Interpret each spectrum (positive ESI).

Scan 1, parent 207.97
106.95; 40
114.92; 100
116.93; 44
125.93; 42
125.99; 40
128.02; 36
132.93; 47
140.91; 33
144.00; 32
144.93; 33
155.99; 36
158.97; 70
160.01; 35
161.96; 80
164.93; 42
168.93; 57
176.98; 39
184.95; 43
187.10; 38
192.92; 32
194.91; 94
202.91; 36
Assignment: Likely inorganic or metal-containing ion. RT = 801 s

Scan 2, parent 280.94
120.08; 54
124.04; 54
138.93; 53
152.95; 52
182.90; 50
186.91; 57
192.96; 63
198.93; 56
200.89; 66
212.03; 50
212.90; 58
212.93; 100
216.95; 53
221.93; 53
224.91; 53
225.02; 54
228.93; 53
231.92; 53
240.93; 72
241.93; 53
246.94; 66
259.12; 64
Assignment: Likely inorganic or metal-containing ion. RT = 802 s

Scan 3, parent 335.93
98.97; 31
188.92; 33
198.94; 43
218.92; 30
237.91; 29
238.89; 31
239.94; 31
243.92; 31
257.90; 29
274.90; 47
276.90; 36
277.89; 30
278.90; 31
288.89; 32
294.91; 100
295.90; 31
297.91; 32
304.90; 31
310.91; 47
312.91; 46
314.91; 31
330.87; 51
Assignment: Likely inorganic or metal-containing ion. RT = 803 s

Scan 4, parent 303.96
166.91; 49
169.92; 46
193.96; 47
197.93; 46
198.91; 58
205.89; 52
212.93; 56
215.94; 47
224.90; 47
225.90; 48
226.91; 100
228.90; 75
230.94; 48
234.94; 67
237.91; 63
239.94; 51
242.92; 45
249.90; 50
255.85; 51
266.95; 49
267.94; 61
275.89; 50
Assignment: Likely inorganic or metal-containing ion. RT = 807 s

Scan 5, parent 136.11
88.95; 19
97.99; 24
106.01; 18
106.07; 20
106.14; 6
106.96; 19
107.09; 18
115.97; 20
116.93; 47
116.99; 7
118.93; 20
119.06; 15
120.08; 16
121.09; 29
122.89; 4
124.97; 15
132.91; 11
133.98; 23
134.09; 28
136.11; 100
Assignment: Composition C9H14N+; not identified further. This scan alone may not settle the call. RT = 810 s

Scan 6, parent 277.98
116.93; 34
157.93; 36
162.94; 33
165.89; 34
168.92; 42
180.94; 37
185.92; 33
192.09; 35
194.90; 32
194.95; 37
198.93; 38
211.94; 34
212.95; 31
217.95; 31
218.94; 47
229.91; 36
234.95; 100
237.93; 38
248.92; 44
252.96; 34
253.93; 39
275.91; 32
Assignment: Likely inorganic or metal-containing ion. RT = 822 s

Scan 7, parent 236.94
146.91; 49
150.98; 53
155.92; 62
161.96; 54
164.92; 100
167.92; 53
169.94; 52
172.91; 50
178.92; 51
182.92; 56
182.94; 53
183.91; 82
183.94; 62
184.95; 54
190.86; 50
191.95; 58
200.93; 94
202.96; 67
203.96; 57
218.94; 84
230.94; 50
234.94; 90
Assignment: Likely inorganic or metal-containing ion. RT = 833 s

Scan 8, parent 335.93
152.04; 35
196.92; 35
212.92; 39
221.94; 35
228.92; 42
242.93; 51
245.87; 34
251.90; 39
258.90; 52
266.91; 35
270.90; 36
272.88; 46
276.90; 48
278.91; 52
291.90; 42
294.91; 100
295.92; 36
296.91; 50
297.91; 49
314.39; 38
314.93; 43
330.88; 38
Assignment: Likely inorganic or metal-containing ion. RT = 833 s

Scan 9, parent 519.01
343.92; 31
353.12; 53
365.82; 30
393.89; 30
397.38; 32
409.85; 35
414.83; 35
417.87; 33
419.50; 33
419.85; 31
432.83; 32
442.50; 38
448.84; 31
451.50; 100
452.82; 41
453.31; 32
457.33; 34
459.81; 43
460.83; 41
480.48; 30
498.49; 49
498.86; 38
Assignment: Likely inorganic or metal-containing ion. RT = 839 s

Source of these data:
Species: Homo sapiens
Instrument: maXis
Extract: ethyl acetate then methanol
Clinical group: cystic fibrosis
Method: maXis qTOF, positive mode
Material: sputum
Project: 4y longitudinal
